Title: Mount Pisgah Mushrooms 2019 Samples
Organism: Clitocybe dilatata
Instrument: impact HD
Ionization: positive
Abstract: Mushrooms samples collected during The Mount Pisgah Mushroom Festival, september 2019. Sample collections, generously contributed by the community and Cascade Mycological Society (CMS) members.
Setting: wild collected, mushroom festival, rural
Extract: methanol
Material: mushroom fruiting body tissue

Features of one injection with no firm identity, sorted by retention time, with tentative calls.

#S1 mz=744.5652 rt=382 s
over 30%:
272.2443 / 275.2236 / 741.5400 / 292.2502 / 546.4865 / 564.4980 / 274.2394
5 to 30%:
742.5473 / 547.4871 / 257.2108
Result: Ion formula probably C41H78NO10+.

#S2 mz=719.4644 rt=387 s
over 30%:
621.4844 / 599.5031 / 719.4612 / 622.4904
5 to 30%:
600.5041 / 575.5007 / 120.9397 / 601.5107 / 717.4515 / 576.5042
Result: Ion formula probably C39H69NaO8P+.
Peak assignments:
599.5031: C37H68NaO4+
621.4844: C39H66NaO4+ (loss of H3PO4)
719.4612: C39H69NaO8P+ precursor

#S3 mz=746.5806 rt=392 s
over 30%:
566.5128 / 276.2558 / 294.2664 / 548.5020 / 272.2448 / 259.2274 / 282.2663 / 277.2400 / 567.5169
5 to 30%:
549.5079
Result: A weak lead: HexCer 35:1;O4, C41H79NO10, [M+H]+.

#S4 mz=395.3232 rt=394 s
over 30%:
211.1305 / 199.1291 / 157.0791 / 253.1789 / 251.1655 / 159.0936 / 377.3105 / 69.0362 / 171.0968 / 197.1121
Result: Mass differences fit H2O to 377.3105.

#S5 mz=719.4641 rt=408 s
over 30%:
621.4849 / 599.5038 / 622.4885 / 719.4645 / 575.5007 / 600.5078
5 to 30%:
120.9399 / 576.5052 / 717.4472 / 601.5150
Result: Ion formula probably C39H69NaO8P+.
Peak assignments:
599.5038: C37H68NaO4+
621.4849: C39H66NaO4+ (loss of H3PO4)
719.4645: C39H69NaO8P+ precursor

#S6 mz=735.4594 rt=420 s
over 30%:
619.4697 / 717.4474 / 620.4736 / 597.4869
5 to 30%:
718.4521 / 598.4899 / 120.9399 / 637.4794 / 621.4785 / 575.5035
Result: Ion formula probably C39H69NaO9P+. This scan alone may not settle the call.

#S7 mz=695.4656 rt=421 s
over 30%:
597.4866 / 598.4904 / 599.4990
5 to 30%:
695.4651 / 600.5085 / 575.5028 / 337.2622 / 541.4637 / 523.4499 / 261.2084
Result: Ion formula probably C39H68O8P+.
Peak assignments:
541.4637: C36H61O3+
575.5028: C37H67O4+
597.4866: C39H65O4+ (loss of H3PO4)
600.5085: C39H68O4+•
695.4651: C39H68O8P+ precursor

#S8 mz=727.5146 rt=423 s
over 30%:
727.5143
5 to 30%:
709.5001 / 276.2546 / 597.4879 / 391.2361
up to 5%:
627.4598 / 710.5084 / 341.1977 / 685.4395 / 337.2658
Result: Mass differences fit H2O to 709.5001.

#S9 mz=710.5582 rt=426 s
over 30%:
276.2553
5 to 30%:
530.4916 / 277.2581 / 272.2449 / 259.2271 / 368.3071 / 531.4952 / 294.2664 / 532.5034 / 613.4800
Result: Ion formula probably C41H76NO8+. This scan alone may not settle the call.

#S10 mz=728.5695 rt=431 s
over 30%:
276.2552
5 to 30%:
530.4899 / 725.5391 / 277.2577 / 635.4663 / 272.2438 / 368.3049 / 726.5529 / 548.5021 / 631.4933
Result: Ion formula probably C41H78NO9+. This scan alone may not settle the call.

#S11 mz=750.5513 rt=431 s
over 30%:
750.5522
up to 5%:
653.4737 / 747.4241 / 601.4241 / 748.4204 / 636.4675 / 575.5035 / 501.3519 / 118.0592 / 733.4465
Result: Ion formula probably C41H77NNaO9+. This scan alone may not settle the call.

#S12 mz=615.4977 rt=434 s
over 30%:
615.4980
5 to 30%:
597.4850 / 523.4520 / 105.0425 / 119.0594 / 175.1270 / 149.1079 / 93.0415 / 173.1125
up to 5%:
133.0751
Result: Mass differences fit H2O to 597.4850.

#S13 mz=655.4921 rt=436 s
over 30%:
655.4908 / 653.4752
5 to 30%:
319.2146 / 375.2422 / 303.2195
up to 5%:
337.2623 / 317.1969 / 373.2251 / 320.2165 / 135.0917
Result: No annotation.

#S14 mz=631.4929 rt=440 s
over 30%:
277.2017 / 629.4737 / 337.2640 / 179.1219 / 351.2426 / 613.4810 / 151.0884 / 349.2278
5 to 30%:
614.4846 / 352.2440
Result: Mass differences fit H2O to 613.4810.

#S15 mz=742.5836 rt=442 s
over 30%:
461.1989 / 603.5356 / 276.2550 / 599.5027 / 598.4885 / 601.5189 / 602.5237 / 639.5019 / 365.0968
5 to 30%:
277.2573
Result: Ion formula probably C42H80NO9+. This scan alone may not settle the call.

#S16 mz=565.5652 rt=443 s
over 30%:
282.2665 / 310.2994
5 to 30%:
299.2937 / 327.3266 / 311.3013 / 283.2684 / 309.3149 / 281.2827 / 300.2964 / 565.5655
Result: Tentative formulas, best first: C36H73N2O2+, score 0.14.

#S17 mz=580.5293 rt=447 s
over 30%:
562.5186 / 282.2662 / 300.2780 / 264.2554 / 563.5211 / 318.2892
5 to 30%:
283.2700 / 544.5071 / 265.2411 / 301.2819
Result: Mass differences fit H2O to 562.5186, 2 H2O to 544.5071.

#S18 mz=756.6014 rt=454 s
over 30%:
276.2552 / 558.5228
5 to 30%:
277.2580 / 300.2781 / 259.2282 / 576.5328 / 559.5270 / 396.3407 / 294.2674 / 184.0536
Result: Ion formula probably C43H82NO9+. This scan alone may not settle the call.

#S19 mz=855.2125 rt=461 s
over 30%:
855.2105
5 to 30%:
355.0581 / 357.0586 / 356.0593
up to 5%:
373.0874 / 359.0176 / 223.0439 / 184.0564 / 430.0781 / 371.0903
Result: Ion formula probably C42H40NaO18+.
Peak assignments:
223.0439: C7H11O8+
355.0581: C20H12NaO5+
855.2105: C42H40NaO18+ precursor

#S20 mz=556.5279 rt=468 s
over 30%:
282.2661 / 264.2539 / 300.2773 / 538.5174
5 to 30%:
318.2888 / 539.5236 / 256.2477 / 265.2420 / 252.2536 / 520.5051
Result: Mass differences fit H2O to 538.5174, 2 H2O to 520.5051.

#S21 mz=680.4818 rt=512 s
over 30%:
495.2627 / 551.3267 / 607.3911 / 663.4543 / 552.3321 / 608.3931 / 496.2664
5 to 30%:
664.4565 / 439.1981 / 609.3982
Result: Ion formula probably C42H67NO4P+.

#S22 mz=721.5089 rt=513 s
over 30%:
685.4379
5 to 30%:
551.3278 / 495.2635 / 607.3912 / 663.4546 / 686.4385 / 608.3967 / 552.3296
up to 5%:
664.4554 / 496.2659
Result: Ion formula probably C44H70N2O4P+. Another ion of the same compound would help confirm this. Much of the strong signal is not assigned to this ion.

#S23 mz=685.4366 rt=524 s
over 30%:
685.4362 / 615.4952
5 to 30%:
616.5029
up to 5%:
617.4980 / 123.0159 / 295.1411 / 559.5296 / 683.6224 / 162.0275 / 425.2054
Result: Ion formula probably C42H63NaO4P+. Another ion of the same compound would help confirm this.

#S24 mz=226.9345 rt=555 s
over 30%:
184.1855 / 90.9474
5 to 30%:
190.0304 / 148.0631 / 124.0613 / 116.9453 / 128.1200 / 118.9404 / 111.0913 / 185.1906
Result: Reads as inorganic or metal-containing ion. This scan alone may not settle the call.

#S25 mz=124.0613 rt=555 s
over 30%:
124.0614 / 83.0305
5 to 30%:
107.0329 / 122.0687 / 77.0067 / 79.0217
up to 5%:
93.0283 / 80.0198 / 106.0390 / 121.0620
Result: Ion formula probably C3H10NO4+. This scan alone may not settle the call.

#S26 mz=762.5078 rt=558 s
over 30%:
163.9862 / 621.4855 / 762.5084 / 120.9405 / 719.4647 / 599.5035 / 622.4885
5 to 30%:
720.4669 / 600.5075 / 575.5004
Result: Likely the lipid PE 36:4 (C41H74NO8P, [M+Na]+). Another ion of the same compound would help confirm this.
Peak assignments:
719.4647: C39H69NaO8P+ (loss of C2H5N)
762.5084: C41H74NNaO8P+ precursor

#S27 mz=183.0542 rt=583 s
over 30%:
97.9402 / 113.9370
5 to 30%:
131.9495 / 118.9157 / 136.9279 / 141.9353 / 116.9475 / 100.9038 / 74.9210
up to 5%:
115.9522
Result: Reads as inorganic or metal-containing ion.
